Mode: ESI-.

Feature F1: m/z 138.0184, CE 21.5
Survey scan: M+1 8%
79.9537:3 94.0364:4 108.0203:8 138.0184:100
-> Reads as inorganic or metal-containing ion. This scan alone may not settle the call. tR 1922 s.

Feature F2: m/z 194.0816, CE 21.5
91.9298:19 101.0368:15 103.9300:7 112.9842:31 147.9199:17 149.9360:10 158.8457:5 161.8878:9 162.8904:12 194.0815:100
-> Reads as inorganic or metal-containing ion. This scan alone may not settle the call. The spectrum may be mixed. tR 1923 s.

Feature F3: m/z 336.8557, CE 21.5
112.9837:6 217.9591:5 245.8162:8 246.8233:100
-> Reads as inorganic or metal-containing ion. This scan alone may not settle the call. tR 1923 s.

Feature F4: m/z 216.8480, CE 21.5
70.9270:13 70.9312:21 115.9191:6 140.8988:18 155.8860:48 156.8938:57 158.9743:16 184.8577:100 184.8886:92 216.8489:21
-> Reads as inorganic or metal-containing ion. The spectrum may be mixed. tR 1923 s.

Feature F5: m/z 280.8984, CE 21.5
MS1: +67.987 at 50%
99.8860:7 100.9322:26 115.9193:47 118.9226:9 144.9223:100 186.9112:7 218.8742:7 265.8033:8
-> Reads as inorganic or metal-containing ion. tR 1924 s.

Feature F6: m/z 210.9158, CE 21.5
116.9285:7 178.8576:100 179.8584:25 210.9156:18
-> Reads as inorganic or metal-containing ion. The spectrum may be mixed. tR 1924 s.

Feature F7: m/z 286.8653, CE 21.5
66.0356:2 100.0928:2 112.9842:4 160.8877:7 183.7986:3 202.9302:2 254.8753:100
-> Reads as inorganic or metal-containing ion. This scan alone may not settle the call. tR 1925 s.

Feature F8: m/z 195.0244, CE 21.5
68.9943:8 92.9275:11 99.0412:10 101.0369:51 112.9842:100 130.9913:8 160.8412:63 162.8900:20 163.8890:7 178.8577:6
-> Reads as inorganic or metal-containing ion. The spectrum may be mixed. tR 1926 s.

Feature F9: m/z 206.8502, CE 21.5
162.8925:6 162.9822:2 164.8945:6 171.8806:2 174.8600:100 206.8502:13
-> Reads as inorganic or metal-containing ion. tR 1926 s.

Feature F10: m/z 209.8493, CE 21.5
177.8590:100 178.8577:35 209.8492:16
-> Reads as inorganic or metal-containing ion. tR 1926 s.

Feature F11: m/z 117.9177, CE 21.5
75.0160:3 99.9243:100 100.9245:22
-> Reads as inorganic or metal-containing ion. This scan alone may not settle the call. The spectrum may be mixed. tR 1927 s.

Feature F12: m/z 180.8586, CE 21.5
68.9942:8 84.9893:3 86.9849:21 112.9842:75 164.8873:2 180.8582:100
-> Reads as inorganic or metal-containing ion. The spectrum may be mixed. tR 1927 s.

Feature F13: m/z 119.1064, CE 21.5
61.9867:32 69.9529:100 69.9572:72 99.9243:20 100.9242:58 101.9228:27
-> Reads as inorganic or metal-containing ion. This scan alone may not settle the call. The spectrum may be mixed. tR 1927 s.

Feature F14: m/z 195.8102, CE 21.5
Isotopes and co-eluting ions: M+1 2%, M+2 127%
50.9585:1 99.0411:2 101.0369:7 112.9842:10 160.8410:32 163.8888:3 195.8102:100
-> Reads as inorganic or metal-containing ion. tR 1928 s.

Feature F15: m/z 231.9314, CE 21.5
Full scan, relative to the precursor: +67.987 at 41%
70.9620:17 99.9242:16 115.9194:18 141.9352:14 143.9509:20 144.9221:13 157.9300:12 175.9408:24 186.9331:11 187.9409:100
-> Reads as inorganic or metal-containing ion. tR 1928 s.

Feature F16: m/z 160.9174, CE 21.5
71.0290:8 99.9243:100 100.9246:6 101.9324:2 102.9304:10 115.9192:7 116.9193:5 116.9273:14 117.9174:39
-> Reads as inorganic or metal-containing ion. The spectrum may be mixed. tR 1928 s.

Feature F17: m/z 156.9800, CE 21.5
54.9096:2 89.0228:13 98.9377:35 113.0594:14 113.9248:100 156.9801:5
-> Reads as inorganic or metal-containing ion. tR 1928 s.

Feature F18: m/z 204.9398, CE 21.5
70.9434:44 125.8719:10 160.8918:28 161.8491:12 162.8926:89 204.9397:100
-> Reads as inorganic or metal-containing ion. tR 1928 s.

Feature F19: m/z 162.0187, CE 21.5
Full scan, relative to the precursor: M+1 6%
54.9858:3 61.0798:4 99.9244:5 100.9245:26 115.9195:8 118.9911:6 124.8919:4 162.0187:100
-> Reads as inorganic or metal-containing ion. tR 1928 s.

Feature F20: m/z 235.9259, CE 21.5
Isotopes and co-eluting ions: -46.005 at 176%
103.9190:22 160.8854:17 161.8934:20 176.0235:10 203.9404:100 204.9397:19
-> Reads as inorganic or metal-containing ion. tR 1928 s.

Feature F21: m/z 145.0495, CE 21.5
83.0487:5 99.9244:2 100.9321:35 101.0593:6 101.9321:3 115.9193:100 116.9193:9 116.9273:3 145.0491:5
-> Reads as inorganic or metal-containing ion. The spectrum may be mixed. tR 1929 s.

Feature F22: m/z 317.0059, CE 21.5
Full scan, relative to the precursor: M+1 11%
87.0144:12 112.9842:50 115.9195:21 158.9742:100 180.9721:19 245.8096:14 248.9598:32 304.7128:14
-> Reads as inorganic or metal-containing ion. tR 1929 s.

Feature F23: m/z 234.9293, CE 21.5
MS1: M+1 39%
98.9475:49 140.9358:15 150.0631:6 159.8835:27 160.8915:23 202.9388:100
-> Reads as inorganic or metal-containing ion. tR 1929 s.

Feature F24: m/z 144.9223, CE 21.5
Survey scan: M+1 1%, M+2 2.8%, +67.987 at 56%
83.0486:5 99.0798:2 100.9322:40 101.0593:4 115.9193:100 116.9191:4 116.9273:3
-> Reads as inorganic or metal-containing ion. tR 1930 s.

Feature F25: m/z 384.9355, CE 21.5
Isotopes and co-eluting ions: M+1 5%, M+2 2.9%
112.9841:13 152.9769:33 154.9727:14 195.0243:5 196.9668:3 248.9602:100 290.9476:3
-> Reads as inorganic or metal-containing ion. tR 1930 s.

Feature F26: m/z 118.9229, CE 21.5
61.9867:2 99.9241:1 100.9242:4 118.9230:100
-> Reads as inorganic or metal-containing ion. This scan alone may not settle the call. tR 1930 s.

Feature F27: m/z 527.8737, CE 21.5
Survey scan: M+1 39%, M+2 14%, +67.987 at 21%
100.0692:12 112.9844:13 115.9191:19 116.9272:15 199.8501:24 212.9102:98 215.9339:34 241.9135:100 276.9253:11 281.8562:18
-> Reads as inorganic or metal-containing ion. tR 1931 s.

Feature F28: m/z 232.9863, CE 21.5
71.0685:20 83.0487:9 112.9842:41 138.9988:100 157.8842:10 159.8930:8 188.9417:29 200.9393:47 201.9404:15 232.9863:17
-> Reads as inorganic or metal-containing ion. This scan alone may not settle the call. The spectrum may be mixed. tR 1931 s.

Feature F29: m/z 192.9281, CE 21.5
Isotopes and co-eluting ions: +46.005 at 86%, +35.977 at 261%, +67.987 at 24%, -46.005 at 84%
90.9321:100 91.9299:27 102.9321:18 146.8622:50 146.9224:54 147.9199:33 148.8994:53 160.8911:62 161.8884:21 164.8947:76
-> Reads as inorganic or metal-containing ion. tR 1931 s.

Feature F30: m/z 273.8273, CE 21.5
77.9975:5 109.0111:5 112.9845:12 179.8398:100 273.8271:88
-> Reads as inorganic or metal-containing ion. tR 1931 s.

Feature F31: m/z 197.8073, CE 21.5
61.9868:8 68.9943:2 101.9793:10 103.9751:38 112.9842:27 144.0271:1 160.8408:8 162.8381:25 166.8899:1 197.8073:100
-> Reads as inorganic or metal-containing ion. The spectrum may be mixed. tR 1932 s.

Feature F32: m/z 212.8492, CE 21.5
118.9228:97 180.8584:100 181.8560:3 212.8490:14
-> Reads as inorganic or metal-containing ion. The spectrum may be mixed. tR 1932 s.

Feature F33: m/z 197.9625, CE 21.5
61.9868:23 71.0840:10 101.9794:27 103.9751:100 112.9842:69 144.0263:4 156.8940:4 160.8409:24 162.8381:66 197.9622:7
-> Reads as inorganic or metal-containing ion. The spectrum may be mixed. tR 1932 s.

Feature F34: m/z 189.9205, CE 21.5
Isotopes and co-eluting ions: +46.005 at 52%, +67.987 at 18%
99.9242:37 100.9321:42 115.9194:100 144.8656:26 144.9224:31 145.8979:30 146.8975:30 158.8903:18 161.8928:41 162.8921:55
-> Reads as inorganic or metal-containing ion. tR 1932 s.

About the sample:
Sample origin: Solanum lycopersicum
Mass spectrometer: Thermo Q Exactive Plus Orbitrap
Preparation in this study: Roots ground in liquid nitrogen, extracted with isopropanol/chloroform/water plus EquiSPLASH standard; C30 reversed-phase UHPLC, Q Exactive Plus, data-dependent MS/MS, positive and negative mode.
This injection: strain: Moneymaker; method: C30 reversed phase, negative mode; treatment: control (no waterlogging); material: roots; extract: isopropanol/chloroform/methanol lipid extraction
Study: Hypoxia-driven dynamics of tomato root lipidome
